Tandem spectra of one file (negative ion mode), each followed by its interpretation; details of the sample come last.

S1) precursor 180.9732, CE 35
peakList = [(50.950,7),(58.065,6),(76.981,6,"F2NaO-"),(92.920,12),(92.993,68),(102.946,7),(112.985,100,"C2F3O2- (loss of CHNaO2)"),(136.983,57,"C2HF3NaO2- (loss of CO2)"),(143.985,7),(161.798,7),(180.973,8,"precursor")]
-> Likely Trifluoroacetic acid, O=C(O)C(F)(F)F (C2HF3O2, [M-H+HCOONa]-). This ion alone may not settle the call. Estimated probability 0.72. The spectrum may be mixed. Retention time: 469 s.

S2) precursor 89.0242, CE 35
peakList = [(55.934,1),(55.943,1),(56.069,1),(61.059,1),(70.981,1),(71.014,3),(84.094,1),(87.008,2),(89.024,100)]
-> Ion formula probably C3H5O3-. Retention time: 470 s.

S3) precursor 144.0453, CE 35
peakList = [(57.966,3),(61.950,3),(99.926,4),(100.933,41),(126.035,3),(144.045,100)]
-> Ion formula C9H6NO-; adduct and structure open. A better scan would help confirm this. Retention time: 470 s.

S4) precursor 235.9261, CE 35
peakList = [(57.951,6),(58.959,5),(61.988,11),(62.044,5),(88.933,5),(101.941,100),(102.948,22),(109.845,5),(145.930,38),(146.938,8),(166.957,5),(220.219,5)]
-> Reads as inorganic or metal-containing ion. Estimated probability 0.80. Retention time: 470 s.

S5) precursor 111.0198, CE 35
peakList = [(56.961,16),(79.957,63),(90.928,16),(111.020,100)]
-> Ion formula probably C4H3N2O2-. A better scan would help confirm this. Retention time: 470 s.

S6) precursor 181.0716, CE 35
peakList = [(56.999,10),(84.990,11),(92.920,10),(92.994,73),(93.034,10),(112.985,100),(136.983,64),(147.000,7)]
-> Ion formula probably C6H13O6-. Some main peaks are unassigned, so the spectrum may be mixed. Retention time: 471 s.

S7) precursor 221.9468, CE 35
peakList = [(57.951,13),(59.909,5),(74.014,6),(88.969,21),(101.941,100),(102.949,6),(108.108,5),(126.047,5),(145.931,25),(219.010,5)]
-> Reads as inorganic or metal-containing ion. Estimated probability 0.80. Retention time: 471 s.

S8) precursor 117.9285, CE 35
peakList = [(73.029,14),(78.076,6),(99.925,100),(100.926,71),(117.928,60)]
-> Reads as inorganic or metal-containing ion. Estimated probability 0.80. Retention time: 471 s.

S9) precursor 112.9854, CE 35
peakList = [(68.995,100,"CF3- (loss of CO2)"),(84.990,6,"CF3O- (loss of CO)"),(112.985,4,"precursor")]
-> Likely Trifluoroacetic acid, O=C(O)C(F)(F)F (C2HF3O2, [M-H]-). Estimated probability 0.81. Retention time: 472 s.
Candidates for C2HF3O2 [M-H]-, with the chance of each: 81% Trifluoroacetic acid, O=C(O)C(F)(F)F | 19% not listed

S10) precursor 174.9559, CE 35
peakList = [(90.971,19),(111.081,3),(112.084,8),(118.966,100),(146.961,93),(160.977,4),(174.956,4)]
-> Probably not a sample metabolite as such: calcium adduct ion, CaC3H3O6-. Estimated probability 0.89. Retention time: 472 s.

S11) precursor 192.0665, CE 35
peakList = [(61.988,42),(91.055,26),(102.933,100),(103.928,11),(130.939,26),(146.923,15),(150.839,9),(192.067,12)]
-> Ion formula C10H10NO3-; adduct and structure open. Some main peaks are unassigned, so the spectrum may be mixed. Retention time: 472 s.

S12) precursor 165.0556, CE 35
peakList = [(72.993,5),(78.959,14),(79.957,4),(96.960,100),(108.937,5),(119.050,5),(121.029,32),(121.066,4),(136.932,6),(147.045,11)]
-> Ion formula C9H9O3-; adduct and structure open. Some main peaks are unassigned, so the spectrum may be mixed. The spectrum may be mixed. Retention time: 473 s.

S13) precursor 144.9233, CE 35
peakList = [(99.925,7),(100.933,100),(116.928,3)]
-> Reads as inorganic or metal-containing ion. Estimated probability 0.80. Retention time: 473 s.

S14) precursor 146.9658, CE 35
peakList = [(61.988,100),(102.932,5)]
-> Reads as inorganic or metal-containing ion. A better scan would help confirm this. Estimated probability 0.78. The spectrum may be mixed. Retention time: 473 s.

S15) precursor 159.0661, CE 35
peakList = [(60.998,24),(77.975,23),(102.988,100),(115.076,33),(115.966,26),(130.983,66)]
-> Ion formula probably C7H11O4-. Some main peaks are unassigned, so the spectrum may be mixed. Retention time: 473 s.

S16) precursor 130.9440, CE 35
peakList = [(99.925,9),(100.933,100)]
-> Reads as inorganic or metal-containing ion. Estimated probability 0.80. Retention time: 474 s.

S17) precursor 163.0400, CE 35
peakList = [(91.055,100,"C7H7- (loss of C2O3)"),(118.992,11),(119.050,19,"C8H7O- (loss of CO2)"),(133.854,5),(138.859,6)]
-> Likely Phenylpyruvic acid, O=C(O)C(=O)Cc1ccccc1 (C9H8O3, [M-H]-). Class: Benzene and substituted derivatives. Estimated probability 0.88. Retention time: 474 s.
Candidates for C9H8O3 [M-H]-, with the chance of each: 88% Phenylpyruvic acid, O=C(O)C(=O)Cc1ccccc1 | 12% not listed

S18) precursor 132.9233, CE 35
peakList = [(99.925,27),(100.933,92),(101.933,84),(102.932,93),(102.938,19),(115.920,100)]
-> Reads as inorganic or metal-containing ion. Estimated probability 0.80. Retention time: 474 s.

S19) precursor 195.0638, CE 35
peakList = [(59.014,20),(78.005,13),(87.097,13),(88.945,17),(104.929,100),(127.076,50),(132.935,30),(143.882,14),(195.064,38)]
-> Ion formula C8H12NaO4-; adduct and structure open. This ion alone may not settle the call. Some main peaks are unassigned, so the spectrum may be mixed. Retention time: 474 s.

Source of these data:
Sample origin: Homo sapiens
MS platform: Thermo Fusion Tribrid Orbitrap
Sample metadata: material: colon biopsy; clinical group: non-IBD control; treatment: none (non-IBD control); sample source: Biopsy; factor: Control; chromatography: Reversed phase; ACQUITY UPLC CSH C18 (100 x 1 mm, 1.7 um)
Dataset: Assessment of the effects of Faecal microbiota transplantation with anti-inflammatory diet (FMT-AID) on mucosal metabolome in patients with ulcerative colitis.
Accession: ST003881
